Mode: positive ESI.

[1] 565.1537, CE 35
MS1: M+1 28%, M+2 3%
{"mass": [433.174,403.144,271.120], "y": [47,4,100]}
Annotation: Ranked ion formulas (unconfirmed): C20H30N4O13P+ (score 0.13, explains 88%). Retention 6388 s.

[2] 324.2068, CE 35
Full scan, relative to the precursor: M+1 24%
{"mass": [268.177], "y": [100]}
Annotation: Best ion formula, uncertain: C20H26N3O+. Much of the strong signal is not assigned to this ion. Retention 6392 s.

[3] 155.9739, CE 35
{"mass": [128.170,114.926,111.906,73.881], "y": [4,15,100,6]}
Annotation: Reads as inorganic or metal-containing ion. Confidence 0.65. Retention 6395 s.

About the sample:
Listed for the study as a whole: Petroselinum crispum, blank sample
Instrument: LTQ-FT (Thermo Fisher Scientific)
Sample: tissue: shoot; organism: Petroselinum crispum; cultivar: Paramount; treatment: greenhouse grown
Project: LC-MS analysis of parsley
